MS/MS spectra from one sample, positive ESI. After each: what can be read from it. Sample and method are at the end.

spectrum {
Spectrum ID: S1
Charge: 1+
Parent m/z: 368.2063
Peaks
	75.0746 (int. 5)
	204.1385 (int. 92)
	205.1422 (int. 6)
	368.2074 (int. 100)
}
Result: Ion formula probably C19H30NO6+. Likely class: Prenol lipids. Retention time: 150 s.
Peaks: 204.1385 C13H18NO+; 368.2074 precursor

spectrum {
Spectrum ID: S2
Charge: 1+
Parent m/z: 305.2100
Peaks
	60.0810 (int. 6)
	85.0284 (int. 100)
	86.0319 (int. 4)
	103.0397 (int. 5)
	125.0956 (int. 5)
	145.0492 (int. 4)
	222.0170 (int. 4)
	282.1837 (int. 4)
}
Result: Small ions: 85.0284 C4H5O2+, 60.0810 C3H10N+. Ranked ion formulas (unconfirmed): C19H29O3+, score 0.30. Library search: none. Retention time: 175 s.

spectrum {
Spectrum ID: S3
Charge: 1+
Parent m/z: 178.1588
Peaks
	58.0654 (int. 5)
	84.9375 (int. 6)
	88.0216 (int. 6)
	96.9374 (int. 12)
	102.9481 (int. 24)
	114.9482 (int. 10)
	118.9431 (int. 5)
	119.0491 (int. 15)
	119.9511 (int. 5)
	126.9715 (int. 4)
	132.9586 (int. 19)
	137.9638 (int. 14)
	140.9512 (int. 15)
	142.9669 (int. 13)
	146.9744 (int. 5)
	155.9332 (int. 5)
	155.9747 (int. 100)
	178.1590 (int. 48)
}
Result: Ion formula probably C12H20N+. This ion alone may not settle the call. Some main peaks are unassigned, so the spectrum may be mixed. Retention time: 546 s.

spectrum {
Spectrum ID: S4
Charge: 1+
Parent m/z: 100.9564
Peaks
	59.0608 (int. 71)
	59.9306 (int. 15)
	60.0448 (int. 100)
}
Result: Formula: undetermined. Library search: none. Retention time: 536 s.

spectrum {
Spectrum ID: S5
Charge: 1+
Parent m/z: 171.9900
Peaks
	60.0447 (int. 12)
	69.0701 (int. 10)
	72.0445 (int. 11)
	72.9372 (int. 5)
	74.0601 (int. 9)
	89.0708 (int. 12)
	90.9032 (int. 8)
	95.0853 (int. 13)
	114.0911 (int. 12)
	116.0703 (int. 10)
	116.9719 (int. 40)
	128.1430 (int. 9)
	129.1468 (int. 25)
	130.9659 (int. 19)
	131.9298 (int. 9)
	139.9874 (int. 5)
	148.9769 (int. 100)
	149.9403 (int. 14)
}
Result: Likely inorganic or metal-containing ion. Retention time: 708 s.

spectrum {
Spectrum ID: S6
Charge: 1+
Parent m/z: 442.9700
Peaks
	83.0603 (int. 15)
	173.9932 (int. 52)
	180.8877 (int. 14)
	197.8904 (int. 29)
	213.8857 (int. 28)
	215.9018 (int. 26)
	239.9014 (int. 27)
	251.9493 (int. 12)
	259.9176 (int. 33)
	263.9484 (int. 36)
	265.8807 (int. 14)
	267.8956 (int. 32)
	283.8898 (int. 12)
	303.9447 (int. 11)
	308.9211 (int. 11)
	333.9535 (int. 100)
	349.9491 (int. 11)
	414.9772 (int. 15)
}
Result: Likely inorganic or metal-containing ion. Retention time: 713 s.

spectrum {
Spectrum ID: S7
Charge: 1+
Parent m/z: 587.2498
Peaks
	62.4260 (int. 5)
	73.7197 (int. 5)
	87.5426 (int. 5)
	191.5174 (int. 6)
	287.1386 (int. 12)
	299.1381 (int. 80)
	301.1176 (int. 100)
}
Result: Ion formula C32H35N4O7+; adduct and structure open. Likely class: Tetrapyrroles and derivatives. Retention time: 449 s.
Peaks: 287.1386 C16H19N2O3+; 299.1381 C17H19N2O3+; 301.1176 C16H17N2O4+

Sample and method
Organism: Homo sapiens
Mass spectrometer: Q Exactive
Sampling clock time: 11:15
Extract: methanol-water (4:1)
Clinical group: sleep deprivation
Material: blood plasma
Time: Visit1
Method: C18 positive mode Q Exactive
Data set: ONR Primary - Human-Plasma
Tags: GNPS, metabolomics, sleep, humans
